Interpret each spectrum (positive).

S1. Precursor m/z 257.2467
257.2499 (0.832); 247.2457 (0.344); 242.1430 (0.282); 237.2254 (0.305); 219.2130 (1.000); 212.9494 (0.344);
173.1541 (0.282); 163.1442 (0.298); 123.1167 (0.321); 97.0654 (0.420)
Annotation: Best ion formula, uncertain: C16H33O2+. Some main peaks are unassigned, so the spectrum may be mixed. Elutes at 53 s.

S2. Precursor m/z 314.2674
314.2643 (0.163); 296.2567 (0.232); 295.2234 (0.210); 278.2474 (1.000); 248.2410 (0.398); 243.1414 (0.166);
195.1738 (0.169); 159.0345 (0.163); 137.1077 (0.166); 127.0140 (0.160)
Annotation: Best ion formula, uncertain: C18H36NO3+. Some main peaks are unassigned, so the spectrum may be mixed. Elutes at 281 s.

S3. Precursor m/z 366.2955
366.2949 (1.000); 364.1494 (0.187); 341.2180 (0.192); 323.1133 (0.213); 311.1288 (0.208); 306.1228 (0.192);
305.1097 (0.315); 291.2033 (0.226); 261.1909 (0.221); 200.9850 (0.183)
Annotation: Best ion formula, uncertain: C20H41NNaO3+. Another ion of the same compound would help confirm this. Some main peaks are unassigned, so the spectrum may be mixed. Elutes at 333 s.

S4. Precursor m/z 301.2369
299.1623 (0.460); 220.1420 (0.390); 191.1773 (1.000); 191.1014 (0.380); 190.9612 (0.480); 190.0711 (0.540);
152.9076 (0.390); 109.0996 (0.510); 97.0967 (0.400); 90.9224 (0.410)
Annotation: Best ion formula, uncertain: C17H33O4+. A better scan would help confirm this. Some main peaks are unassigned, so the spectrum may be mixed. Elutes at 378 s.

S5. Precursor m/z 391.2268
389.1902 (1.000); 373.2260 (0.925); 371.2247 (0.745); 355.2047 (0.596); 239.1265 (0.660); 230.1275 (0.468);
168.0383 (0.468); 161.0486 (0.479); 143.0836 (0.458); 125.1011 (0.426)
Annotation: Best ion formula, uncertain: C20H33F2O5+. Some main peaks are unassigned, so the spectrum may be mixed. Elutes at 242 s.

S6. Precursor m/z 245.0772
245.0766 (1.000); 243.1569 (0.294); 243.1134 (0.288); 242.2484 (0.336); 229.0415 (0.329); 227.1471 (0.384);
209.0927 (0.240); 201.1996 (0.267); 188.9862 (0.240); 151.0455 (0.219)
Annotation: Ion formula C12H14NaO4+; adduct and structure open. Another ion of the same compound would help confirm this. Some main peaks are unassigned, so the spectrum may be mixed. Elutes at 291 s.

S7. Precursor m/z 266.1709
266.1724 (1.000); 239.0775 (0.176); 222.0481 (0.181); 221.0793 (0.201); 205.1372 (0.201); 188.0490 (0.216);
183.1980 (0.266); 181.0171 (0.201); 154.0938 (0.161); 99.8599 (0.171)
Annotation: Best ion formula, uncertain: C13H25NNaO3+. Another ion of the same compound would help confirm this. Elutes at 254 s.

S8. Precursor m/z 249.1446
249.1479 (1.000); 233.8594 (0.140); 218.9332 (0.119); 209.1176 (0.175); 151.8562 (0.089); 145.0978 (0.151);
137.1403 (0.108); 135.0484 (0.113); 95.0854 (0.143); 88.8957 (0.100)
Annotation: Best ion formula, uncertain: C13H22NaO3+. Another ion of the same compound would help confirm this. Elutes at 319 s.

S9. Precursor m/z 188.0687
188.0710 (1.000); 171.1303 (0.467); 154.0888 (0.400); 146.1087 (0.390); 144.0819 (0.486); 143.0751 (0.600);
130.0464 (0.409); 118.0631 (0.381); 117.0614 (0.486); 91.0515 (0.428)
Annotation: Best ion formula, uncertain: C11H10NO2+. A better scan would help confirm this. Some main peaks are unassigned, so the spectrum may be mixed. Elutes at 91 s.

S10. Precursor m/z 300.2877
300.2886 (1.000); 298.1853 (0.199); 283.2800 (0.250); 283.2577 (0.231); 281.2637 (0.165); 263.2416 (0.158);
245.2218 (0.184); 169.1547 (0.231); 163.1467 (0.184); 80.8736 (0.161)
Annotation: Best ion formula, uncertain: C18H38NO2+. A better scan would help confirm this. Some main peaks are unassigned, so the spectrum may be mixed. Elutes at 417 s.

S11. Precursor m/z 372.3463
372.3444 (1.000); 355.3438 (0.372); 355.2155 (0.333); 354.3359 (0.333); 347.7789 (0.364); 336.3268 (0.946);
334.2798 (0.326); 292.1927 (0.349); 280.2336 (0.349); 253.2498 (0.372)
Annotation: Best ion formula, uncertain: C22H46NO3+. Some main peaks are unassigned, so the spectrum may be mixed. Elutes at 364 s.

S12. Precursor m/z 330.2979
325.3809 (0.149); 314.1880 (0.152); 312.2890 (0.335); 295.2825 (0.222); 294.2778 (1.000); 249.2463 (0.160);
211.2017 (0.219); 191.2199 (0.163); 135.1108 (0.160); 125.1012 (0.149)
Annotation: Best ion formula, uncertain: C19H40NO3+. A better scan would help confirm this. Some main peaks are unassigned, so the spectrum may be mixed. Elutes at 314 s.

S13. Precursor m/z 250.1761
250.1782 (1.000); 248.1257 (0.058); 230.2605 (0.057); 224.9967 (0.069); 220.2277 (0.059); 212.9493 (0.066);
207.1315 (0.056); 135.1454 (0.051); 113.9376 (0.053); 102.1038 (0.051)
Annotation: Best ion formula, uncertain: C13H25NNaO2+. Another ion of the same compound would help confirm this. Elutes at 275 s.

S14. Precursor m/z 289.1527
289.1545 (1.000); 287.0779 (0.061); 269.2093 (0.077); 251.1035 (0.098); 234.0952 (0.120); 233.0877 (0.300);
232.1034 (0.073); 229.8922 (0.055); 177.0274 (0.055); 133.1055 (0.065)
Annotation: Best ion formula, uncertain: C12H27NaO4P+. A better scan would help confirm this. Elutes at 358 s.

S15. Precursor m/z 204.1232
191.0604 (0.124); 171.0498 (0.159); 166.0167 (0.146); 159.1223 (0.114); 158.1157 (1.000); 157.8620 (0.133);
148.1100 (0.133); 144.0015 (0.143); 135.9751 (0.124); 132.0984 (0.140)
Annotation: Best ion formula, uncertain: C9H18NO4+. A better scan would help confirm this. Elutes at 171 s.

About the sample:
Species: Homo sapiens
Instrument: maXis
Study design: Skin swab samples were collected from 17 facial spots of one volunteer every day for 10 days to map the skin surface chemistry over time. Beauty products used by the subject were also analysed to relate skin molecules to product exposure.
Preparation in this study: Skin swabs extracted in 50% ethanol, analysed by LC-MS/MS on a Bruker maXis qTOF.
Time: day 1
Material: facial skin swab
Data set: 3D molecular analysis of skin surface Time Course -man-Face. MS/MS Data
